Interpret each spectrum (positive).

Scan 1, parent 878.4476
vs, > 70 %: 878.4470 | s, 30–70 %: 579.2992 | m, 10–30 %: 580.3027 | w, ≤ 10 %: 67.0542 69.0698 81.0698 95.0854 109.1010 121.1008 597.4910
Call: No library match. No formula scored well. Small ions: 121.1008 C9H13+, 109.1010 C8H13+, 95.0854 C7H11+, 81.0698 C6H9+, 69.0698 C5H9+, 67.0542 C5H7+. Elutes at 10.0 min.

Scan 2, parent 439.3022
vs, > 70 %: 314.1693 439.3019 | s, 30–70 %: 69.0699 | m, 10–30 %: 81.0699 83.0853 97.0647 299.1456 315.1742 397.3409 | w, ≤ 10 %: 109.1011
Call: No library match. No formula scored well. Small ions: 109.1011 C8H13+, 97.0647 C6H9O+, 83.0853 C6H11+, 81.0699 C6H9+, 69.0699 C5H9+. Elutes at 10.0 min.

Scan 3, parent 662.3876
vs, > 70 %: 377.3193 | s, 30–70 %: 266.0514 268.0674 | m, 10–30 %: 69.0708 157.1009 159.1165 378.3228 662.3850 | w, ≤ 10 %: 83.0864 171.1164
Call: Ion formula probably C36H56NO10+. (p = 0.74). Elutes at 9.0 min.
Assigned peaks: 157.1009 C12H13+ | 159.1165 C12H15+ | 171.1164 C13H15+ | 377.3193 C28H41+ | 662.3850 precursor

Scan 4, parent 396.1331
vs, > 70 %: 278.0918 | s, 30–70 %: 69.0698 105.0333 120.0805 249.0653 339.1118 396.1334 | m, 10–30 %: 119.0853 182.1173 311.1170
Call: Tentatively CN1C(=O)c2ccccc2-n2c(nc3ccccc3c2=O)C12OC2c1ccccc1 (C24H17N3O3, [M+H]+). Likely class: Pyrimidodiazepines. (p = 0.53). Elutes at 8.2 min.
Ranked candidates for C24H17N3O3 [M+H]+: CN1C(=O)c2ccccc2-n2c(nc3ccccc3c2=O)C12OC2c1ccccc1 (53%) | something else (47%)
Assigned peaks: 105.0333 C7H5O+ | 120.0805 C8H10N+ | 249.0653 C15H9N2O2+ loss of C9H9NO | 278.0918 C16H12N3O2+ loss of C8H6O | 311.1170 C21H15N2O+ loss of C3H3NO2 | 339.1118 C22H15N2O2+ loss of C2H3NO | 396.1334 precursor

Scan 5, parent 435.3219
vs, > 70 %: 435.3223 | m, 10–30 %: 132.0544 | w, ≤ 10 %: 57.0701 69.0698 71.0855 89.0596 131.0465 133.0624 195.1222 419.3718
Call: Ion formula probably C28H44NaO2+. Another ion of the same compound would help confirm this. (p = 0.74). Elutes at 8.9 min.
Assigned peaks: 57.0701 C4H9+ | 69.0698 C5H9+ | 71.0855 C5H11+ | 131.0465 C7H8NaO+ | 133.0624 C7H10NaO+ | 435.3223 precursor

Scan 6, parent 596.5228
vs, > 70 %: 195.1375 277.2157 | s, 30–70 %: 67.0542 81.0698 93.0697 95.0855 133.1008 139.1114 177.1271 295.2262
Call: Ion formula probably C36H70NO5+. The call may need more than this one scan. (p = 0.71). Elutes at 10.8 min.
Assigned peaks: 67.0542 C5H7+ | 81.0698 C6H9+ | 93.0697 C7H9+ | 95.0855 C7H11+ | 133.1008 C10H13+ | 139.1114 C9H15O+ | 177.1271 C12H17O+ | 195.1375 C12H19O2+ | 277.2157 C18H29O2+ | 295.2262 C18H31O3+

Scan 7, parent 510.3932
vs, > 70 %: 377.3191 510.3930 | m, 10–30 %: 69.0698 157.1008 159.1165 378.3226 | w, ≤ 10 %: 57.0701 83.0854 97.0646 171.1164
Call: Ion formula probably C33H52NO3+. (p = 0.61). Elutes at 7.4 min.
Assigned peaks: 57.0701 C4H9+ | 69.0698 C5H9+ | 83.0854 C6H11+ | 97.0646 C6H9O+ | 157.1008 C12H13+ | 159.1165 C12H15+ | 171.1164 C13H15+ | 377.3191 C28H41+ loss of C5H11NO3 | 510.3930 precursor

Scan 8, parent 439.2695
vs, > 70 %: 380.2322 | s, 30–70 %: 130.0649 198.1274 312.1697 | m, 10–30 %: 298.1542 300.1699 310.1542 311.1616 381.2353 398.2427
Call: C25H35N4O3+; most likely C25H34N4O3 as [M+H]+. No structure assigned. Likely class: Indoles and derivatives. (p = 0.82). Elutes at 8.4 min.
Assigned peaks: 130.0649 C9H8N+ | 198.1274 C14H16N+ | 298.1542 C17H20N3O2+ loss of C8H15NO | 300.1699 C17H22N3O2+ loss of C8H13NO | 310.1542 C18H20N3O2+ loss of C7H15NO | 311.1616 C18H21N3O2+• | 312.1697 C18H22N3O2+ loss of C7H13NO | 380.2322 C23H30N3O2+ loss of C2H5NO | 398.2427 C23H32N3O3+ loss of C2H3N

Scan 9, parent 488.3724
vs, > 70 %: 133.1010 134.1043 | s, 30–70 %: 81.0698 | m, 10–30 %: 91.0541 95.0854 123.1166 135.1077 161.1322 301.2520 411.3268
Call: C30H50NO4+; most likely C30H46O4 as [M+NH4]+. No structure assigned. (p = 0.84). Elutes at 7.6 min.
Assigned peaks: 81.0698 C6H9+ | 91.0541 C7H7+ | 95.0854 C7H11+ | 123.1166 C9H15+ | 133.1010 C10H13+ | 161.1322 C12H17+ | 301.2520 C21H33O+ loss of C9H17NO3

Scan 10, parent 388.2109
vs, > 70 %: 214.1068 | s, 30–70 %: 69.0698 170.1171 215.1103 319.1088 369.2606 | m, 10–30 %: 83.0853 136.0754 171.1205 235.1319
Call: C22H30NO5+; most likely C22H29NO5 as [M+H]+. No structure assigned. This scan alone may not settle the call. (p = 0.86). Elutes at 8.9 min.
Ranked candidates for C22H29NO5 [M+H]+: CCC(C)CC(C)C=C(C)C(O)=C1C(=O)NC(C(O)c2ccc(O)cc2)C1=O (in silico) (11%) | something else (89%)
Assigned peaks: 69.0698 C5H9+ | 83.0853 C6H11+ | 136.0754 C8H10NO+ | 170.1171 C9H16NO2+ | 214.1068 C10H16NO4+ loss of C12H14O | 235.1319 C14H19O3+ loss of C8H11NO2

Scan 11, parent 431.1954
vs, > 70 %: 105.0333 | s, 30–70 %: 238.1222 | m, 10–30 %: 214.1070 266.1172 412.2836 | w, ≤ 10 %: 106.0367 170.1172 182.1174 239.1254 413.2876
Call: Ion formula probably C26H27N2O4+. (p = 0.59). Elutes at 7.0 min.
Assigned peaks: 105.0333 C7H5O+ | 170.1172 C9H16NO2+ | 182.1174 C10H16NO2+ | 214.1070 C10H16NO4+ | 238.1222 C16H16NO+ loss of C10H11NO3 | 266.1172 C17H16NO2+ loss of C9H11NO2

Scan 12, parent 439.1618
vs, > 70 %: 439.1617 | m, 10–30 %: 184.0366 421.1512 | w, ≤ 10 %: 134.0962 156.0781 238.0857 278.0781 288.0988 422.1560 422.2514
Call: C25H24N2NaO4+; most likely C25H24N2O4 as [M+Na]+. No structure assigned. Another ion of the same compound would help confirm this. (p = 0.90). Elutes at 6.6 min.
Assigned peaks: 134.0962 C9H12N+ | 156.0781 C9H11NNa+ | 184.0366 C9H7NNaO2+ | 238.0857 C15H12NO2+ | 278.0781 C15H13NNaO3+ loss of C10H11NO | 288.0988 C17H15NNaO2+ loss of C8H9NO2 | 421.1512 C25H22N2NaO3+ loss of H2O | 439.1617 precursor

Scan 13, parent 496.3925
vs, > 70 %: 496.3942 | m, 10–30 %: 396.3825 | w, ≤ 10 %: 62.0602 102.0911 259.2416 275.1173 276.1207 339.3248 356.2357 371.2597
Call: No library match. No formula scored well. Small ions: 102.0911 C5H12NO+, 62.0602 C2H8NO+. Elutes at 8.9 min.

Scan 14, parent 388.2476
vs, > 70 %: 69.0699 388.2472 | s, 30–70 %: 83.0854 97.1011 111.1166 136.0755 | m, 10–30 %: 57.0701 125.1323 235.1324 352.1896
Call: Ion formula probably C23H34NO4+. (p = 0.84). Elutes at 6.8 min.
Assigned peaks: 57.0701 C4H9+ | 69.0699 C5H9+ | 83.0854 C6H11+ | 97.1011 C7H13+ | 111.1166 C8H15+ | 125.1323 C9H17+ | 136.0755 C8H10NO+ | 235.1324 C14H19O3+ loss of C9H15NO | 388.2472 precursor

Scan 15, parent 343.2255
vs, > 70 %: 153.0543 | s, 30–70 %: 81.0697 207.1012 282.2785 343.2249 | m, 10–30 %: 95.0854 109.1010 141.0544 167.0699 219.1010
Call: C22H31O3+; most likely C22H30O3 as [M+H]+. No structure assigned. (p = 0.83). Elutes at 8.1 min.
Assigned peaks: 81.0697 C6H9+ | 95.0854 C7H11+ | 109.1010 C8H13+ | 141.0544 C7H9O3+ | 153.0543 C8H9O3+ loss of C14H22 | 167.0699 C9H11O3+ loss of C13H20 | 207.1012 C12H15O3+ loss of C10H16 | 219.1010 C13H15O3+ loss of C9H16 | 343.2249 precursor

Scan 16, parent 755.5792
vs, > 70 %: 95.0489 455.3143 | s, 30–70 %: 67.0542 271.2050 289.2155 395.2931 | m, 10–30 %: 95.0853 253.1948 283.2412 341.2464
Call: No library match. Candidate ion formulas, none certain: C47H79O7+, score 0.68. Top candidate: [M+H]+ of C47H78O7. Assuming C47H79O7+: assigned ions: 455.3143 C29H43O4+, 395.2931 C27H39O2+, 341.2464 C23H33O2+, 289.2155 C19H29O2+, 283.2412 C21H31+, 271.2050 C19H27O+, 253.1948 C19H25+, 95.0853 C7H11+, 95.0489 C6H7O+, 67.0542 C5H7+. Elutes at 11.6 min.

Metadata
Study organism: Alternaria
MS platform: Q Exactive
Study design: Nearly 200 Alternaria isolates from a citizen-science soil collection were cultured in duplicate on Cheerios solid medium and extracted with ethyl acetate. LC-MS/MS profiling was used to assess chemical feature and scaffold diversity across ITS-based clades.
Material: fungal culture extract
Extract: ethyl acetate
Method: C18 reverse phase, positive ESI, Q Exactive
Time: 3 weeks
Data set: Chemical and Genetic Fungal Diversity
Keywords: LCMS, ALTERNARIA
Accession: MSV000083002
